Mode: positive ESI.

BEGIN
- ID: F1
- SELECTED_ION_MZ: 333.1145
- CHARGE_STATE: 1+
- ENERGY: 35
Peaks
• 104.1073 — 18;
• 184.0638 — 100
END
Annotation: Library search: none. Tentative formulas, best first: C12H22N4O3PS+ (score 0.21, explains 95%). Small ions: 104.1073 C5H14NO+. Often a marker: 104.1073 (choline); isomers are possible. It comes off at 6.0 min.

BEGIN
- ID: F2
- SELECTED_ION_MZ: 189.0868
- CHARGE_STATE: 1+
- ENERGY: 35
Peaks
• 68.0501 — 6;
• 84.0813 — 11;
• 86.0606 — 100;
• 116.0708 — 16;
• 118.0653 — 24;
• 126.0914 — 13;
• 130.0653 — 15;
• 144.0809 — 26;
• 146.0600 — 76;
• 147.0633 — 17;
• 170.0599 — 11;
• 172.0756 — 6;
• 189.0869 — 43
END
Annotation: Ion formula C7H13N2O4+; adduct and structure open. Possibly formed in the source. It comes off at 6.1 min.

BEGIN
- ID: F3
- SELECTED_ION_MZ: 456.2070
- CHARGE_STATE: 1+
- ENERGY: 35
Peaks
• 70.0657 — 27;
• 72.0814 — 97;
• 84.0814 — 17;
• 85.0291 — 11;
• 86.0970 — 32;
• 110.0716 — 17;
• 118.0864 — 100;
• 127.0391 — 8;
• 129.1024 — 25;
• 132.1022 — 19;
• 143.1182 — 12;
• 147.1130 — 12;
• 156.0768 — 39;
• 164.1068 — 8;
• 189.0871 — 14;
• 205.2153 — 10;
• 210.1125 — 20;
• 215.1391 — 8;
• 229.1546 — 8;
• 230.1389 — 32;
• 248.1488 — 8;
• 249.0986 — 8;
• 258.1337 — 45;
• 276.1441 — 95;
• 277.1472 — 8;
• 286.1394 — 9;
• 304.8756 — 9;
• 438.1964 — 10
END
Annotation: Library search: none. No formula scored well. Precursor loses C6H12O6 to 276.1441, C12H20O10 to 132.1022. Small ions: 156.0768 C6H10N3O2+, 147.1130 C6H15N2O2+, 143.1182 C7H15N2O+, 132.1022 C6H14NO2+, 129.1024 C6H13N2O+, 127.0391 C6H7O3+, 118.0864 C5H12NO2+, 110.0716 C5H8N3+, 86.0970 C5H12N+, 85.0291 C4H5O2+, 84.0814 C5H10N+, 72.0814 C4H10N+, 70.0657 C4H8N+. Often a marker: 110.0716 (histidine immonium), 86.0970 (leucine or isoleucine immonium), 84.0814 (lysine or pipecolate immonium); isomers are possible. It comes off at 6.0 min.

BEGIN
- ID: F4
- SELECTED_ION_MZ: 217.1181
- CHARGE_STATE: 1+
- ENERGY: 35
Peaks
• 67.9032 — 10;
• 70.0658 — 100 (C4H8N+);
• 72.0815 — 11 (C4H10N+);
• 76.9208 — 11;
• 84.0450 — 29 (C4H6NO+);
• 84.0814 — 60 (C5H10N+);
• 126.0915 — 13 (C7H12NO+ (loss of C2H5NO3));
• 128.9782 — 10;
• 129.0657 — 13 (C5H9N2O2+ (loss of C4H8O2));
• 130.0499 — 47 (C5H8NO3+ (loss of C4H9NO));
• 144.0808 — 92;
• 145.0754 — 10 (C9H9N2+ (loss of H8O4));
• 146.0216 — 10;
• 147.0764 — 35 (C5H11N2O3+ (loss of C4H6O));
• 153.1024 — 12 (C8H13N2O+ (loss of CH2O2 + H2O));
• 154.0497 — 13 (C7H8NO3+ (loss of C2H9NO));
• 154.0862 — 95 (C8H12NO2+ (loss of CH5NO2));
• 157.0610 — 19 (C6H9N2O3+ (loss of C3H8O));
• 171.0758 — 11;
• 172.0965 — 11 (C8H14NO3+ (loss of CH3NO));
• 173.0999 — 13;
• 181.0605 — 16;
• 184.0606 — 13;
• 199.0714 — 49;
• 199.1078 — 13 (C9H15N2O3+ (loss of H2O));
• 200.0739 — 10;
• 217.1183 — 61 (C9H17N2O4+ precursor)
END
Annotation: C9H17N2O4+; most likely C9H16N2O4 as [M+H]+. No structure assigned. Likely class: Carboxylic acids and derivatives. It comes off at 6.0 min.

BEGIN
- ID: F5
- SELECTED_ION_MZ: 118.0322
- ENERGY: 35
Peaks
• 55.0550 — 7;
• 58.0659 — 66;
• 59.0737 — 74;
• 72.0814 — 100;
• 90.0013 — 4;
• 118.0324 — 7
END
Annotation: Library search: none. No formula scored well. Small ions: 58.0659 C3H8N+, 55.0550 C4H7+. The spectrum may be mixed. It comes off at 6.0 min.

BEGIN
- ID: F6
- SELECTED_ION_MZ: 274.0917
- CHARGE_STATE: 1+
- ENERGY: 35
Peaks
• 70.0658 — 38 (C4H8N+);
• 77.0966 — 6;
• 84.0450 — 14 (C4H6NO+);
• 84.0814 — 14 (C5H10N+);
• 97.0289 — 53 (C5H5O2+);
• 109.0287 — 9 (C6H5O2+);
• 110.0715 — 18 (C5H8N3+);
• 114.0553 — 13 (C5H8NO2+);
• 127.0390 — 6 (C6H7O3+);
• 127.0865 — 21 (C6H11N2O+);
• 130.0500 — 70 (C5H8NO3+);
• 137.0461 — 6 (C5H5N4O+);
• 142.0500 — 21 (C6H8NO3+);
• 147.0764 — 8 (C5H11N2O3+);
• 155.0818 — 9 (C7H11N2O2+);
• 164.0708 — 13;
• 170.0450 — 6 (C6H5N5Na+);
• 175.1442 — 8;
• 187.0715 — 7;
• 192.0659 — 20;
• 202.1087 — 16;
• 212.2376 — 8;
• 226.0716 — 11;
• 238.0711 — 53;
• 238.1190 — 8;
• 256.0816 — 13 (C10H11N5NaO2+ (loss of H2O));
• 256.1292 — 100;
• 258.0981 — 6
END
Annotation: Tentative composition C10H13N5NaO3+. Another ion of the same compound would help confirm this. It comes off at 6.1 min.

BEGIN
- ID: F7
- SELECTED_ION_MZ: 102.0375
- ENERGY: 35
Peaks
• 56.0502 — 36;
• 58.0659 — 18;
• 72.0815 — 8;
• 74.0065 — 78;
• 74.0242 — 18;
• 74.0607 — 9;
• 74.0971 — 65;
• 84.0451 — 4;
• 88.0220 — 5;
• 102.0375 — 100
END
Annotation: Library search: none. No formula scored well. Precursor loses C2H4 to 74.0065. Small ions: 56.0502 C3H6N+. The spectrum may be mixed. It comes off at 6.1 min.

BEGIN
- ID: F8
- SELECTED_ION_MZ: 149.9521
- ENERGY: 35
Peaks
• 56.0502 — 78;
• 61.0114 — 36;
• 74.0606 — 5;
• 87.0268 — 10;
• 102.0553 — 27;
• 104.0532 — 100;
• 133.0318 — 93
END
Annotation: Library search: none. No formula scored well. The spectrum may be mixed. It comes off at 6.0 min.

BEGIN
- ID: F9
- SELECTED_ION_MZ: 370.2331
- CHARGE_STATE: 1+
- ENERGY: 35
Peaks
• 70.0658 — 20 (C4H8N+);
• 76.0399 — 5 (C2H6NO2+);
• 84.0813 — 4 (C5H10N+);
• 86.0970 — 96 (C5H12N+);
• 91.0578 — 8;
• 110.0716 — 15 (C5H8N3+);
• 127.0867 — 5 (C6H11N2O+);
• 129.1023 — 7 (C6H13N2O+);
• 132.1020 — 100 (C6H14NO2+);
• 147.0761 — 7 (C5H11N2O3+);
• 156.0767 — 4 (C6H10N3O2+);
• 175.1196 — 4;
• 193.1336 — 6 (C11H17N2O+);
• 225.0983 — 5;
• 239.1391 — 11 (C12H19N2O3+);
• 242.0241 — 5;
• 285.0088 — 5
END
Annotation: Tentative composition C18H32N3O5+. It comes off at 6.1 min.

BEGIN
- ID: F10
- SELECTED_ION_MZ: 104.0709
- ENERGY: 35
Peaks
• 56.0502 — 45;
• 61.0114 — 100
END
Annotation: C4H10NO2+; most likely C4H9NO2 as [M+H]+. No structure assigned. Some main peaks are unassigned, so the spectrum may be mixed. The spectrum may be mixed. It comes off at 6.0 min.

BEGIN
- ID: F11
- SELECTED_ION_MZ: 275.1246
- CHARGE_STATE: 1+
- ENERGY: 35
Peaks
• 70.0658 — 18 (C4H8N+);
• 70.8763 — 5;
• 83.0610 — 5 (C4H7N2+);
• 84.0450 — 8 (C4H6NO+);
• 84.0814 — 10 (C5H10N+);
• 97.0288 — 9 (C5H5O2+);
• 101.0713 — 6 (C4H9N2O+);
• 110.0715 — 75 (C5H8N3+);
• 120.0559 — 5 (C6H6N3+);
• 123.0556 — 10 (C6H7N2O+);
• 127.0868 — 9 (C6H11N2O+);
• 130.0499 — 23;
• 130.0862 — 4 (C6H12NO2+);
• 147.0767 — 12;
• 170.0448 — 5;
• 175.1445 — 5;
• 187.0715 — 10;
• 202.1084 — 38 (C10H12N5+ (loss of C2H3NO2));
• 204.0980 — 9;
• 212.2372 — 10;
• 214.1088 — 7 (C11H12N5+ (loss of CH3NO2));
• 234.1857 — 7;
• 238.0704 — 5;
• 247.1302 — 11 (C11H15N6O+ (loss of CO));
• 256.1289 — 31;
• 257.1325 — 12;
• 258.0984 — 28 (C12H12N5O2+ (loss of NH3));
• 275.1246 — 100 (C12H15N6O2+ precursor)
END
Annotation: Tentative composition C12H15N6O2+. It comes off at 6.0 min.

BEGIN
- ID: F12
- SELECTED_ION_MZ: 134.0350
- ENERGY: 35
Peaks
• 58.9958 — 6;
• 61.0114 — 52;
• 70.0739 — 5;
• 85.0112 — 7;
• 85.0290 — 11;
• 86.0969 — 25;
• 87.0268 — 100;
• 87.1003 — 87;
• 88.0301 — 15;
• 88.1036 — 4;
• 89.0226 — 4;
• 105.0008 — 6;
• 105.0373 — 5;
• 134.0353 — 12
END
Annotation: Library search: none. No formula scored well. Small ions: 85.0290 C4H5O2+. The spectrum may be mixed. It comes off at 6.0 min.

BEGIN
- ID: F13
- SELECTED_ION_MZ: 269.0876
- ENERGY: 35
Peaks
• 127.0867 — 7 (C6H11N2O+);
• 137.0457 — 100 (C5H5N4O+ (*n1cnc2c(=O)nc[nH]c21))
END
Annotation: [M+H]+ of C10H12N4O5, probably Inosine, O=c1nc[nH]c2c1ncn2C1OC(CO)C(O)C1O. It comes off at 6.0 min.
Chance of each structure for C10H12N4O5 [M+H]+: Inosine, O=c1nc[nH]c2c1ncn2C1OC(CO)C(O)C1O: 0.88; not listed: 0.12

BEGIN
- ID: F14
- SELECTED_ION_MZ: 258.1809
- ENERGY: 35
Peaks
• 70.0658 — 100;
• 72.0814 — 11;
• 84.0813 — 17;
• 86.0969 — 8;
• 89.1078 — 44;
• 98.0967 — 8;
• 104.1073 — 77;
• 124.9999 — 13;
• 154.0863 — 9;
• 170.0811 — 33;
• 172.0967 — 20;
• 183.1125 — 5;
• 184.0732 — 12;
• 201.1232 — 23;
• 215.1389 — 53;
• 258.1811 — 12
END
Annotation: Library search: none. Tentative formulas, best first: C12H24N3O3+ (score 0.68, explains 88%). The first would be C12H23N3O3 as [M+H]+. Assuming C12H24N3O3+: fragments: 215.1389 C10H19N2O3+, 201.1232 C9H17N2O3+, 183.1125 C9H15N2O2+, 172.0967 C8H14NO3+, 170.0811 C8H12NO3+, 154.0863 C8H12NO2+, 104.1073 C5H14NO+, 98.0967 C6H12N+, 89.1078 C4H13N2+, 86.0969 C5H12N+, 84.0813 C5H10N+, 72.0814 C4H10N+, 70.0658 C4H8N+. It comes off at 6.0 min.

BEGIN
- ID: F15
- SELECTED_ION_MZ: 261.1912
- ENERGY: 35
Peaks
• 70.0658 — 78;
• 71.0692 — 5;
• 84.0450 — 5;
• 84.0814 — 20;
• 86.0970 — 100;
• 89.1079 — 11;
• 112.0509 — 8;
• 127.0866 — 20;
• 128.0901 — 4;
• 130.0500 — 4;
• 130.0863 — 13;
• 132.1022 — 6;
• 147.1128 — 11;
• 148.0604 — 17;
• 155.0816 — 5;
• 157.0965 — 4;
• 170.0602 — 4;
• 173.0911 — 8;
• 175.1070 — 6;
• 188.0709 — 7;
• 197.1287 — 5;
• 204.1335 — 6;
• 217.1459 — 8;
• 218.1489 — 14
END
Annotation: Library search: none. Tentative formulas, best first: C11H25N4O3+ (score 0.12, explains 65%). Small ions: 147.1128 C6H15N2O2+, 132.1022 C6H14NO2+, 130.0863 C6H12NO2+, 127.0866 C6H11N2O+, 89.1079 C4H13N2+, 86.0970 C5H12N+, 84.0814 C5H10N+, 84.0450 C4H6NO+, 70.0658 C4H8N+. Often a marker: 86.0970 (leucine or isoleucine immonium), 84.0814 (lysine or pipecolate immonium), 70.0658 (proline immonium); isomers are possible. The spectrum may be mixed. It comes off at 6.0 min.

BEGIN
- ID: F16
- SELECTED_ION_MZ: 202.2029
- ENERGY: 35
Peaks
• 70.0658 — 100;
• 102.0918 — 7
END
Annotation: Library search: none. No formula scored well. It comes off at 6.0 min.

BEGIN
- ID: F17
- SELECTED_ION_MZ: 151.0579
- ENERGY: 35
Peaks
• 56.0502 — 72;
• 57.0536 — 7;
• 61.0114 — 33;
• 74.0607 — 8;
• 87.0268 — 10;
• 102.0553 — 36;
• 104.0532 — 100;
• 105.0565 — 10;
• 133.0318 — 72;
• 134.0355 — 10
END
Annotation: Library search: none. No formula scored well. Small ions: 74.0607 C3H8NO+, 56.0502 C3H6N+. The spectrum may be mixed. It comes off at 6.0 min.

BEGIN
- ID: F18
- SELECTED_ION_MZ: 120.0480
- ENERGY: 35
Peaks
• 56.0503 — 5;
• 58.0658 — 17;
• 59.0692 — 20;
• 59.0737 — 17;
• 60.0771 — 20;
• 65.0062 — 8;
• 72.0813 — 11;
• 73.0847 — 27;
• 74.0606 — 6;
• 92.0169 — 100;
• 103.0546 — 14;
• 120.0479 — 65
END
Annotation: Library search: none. Tentative formulas, best first: C4H10NOS+ (score 0.20, explains 57%). Precursor loses C2H4 to 92.0169. Small ions: 74.0606 C3H8NO+, 72.0813 C4H10N+, 58.0658 C3H8N+, 56.0503 C3H6N+. It comes off at 6.0 min.

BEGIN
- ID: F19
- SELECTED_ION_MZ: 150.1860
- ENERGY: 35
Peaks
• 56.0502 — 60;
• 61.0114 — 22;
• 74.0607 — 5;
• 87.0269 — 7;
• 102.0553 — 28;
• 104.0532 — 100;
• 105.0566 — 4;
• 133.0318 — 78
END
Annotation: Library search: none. No formula scored well. The spectrum may be mixed. It comes off at 6.0 min.

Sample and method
Organism or sample type: Bacteroides fragilis
MS platform: Thermo Q-Exactive HF
Study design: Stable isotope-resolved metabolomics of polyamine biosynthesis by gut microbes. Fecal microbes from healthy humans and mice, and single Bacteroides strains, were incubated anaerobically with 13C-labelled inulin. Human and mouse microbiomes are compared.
Material: microbial cells
Time: 24 h
Strain: ATCC 25285
Treatment: 13C-labelled inulin tracer
Method: HILIC-HRMS
Study: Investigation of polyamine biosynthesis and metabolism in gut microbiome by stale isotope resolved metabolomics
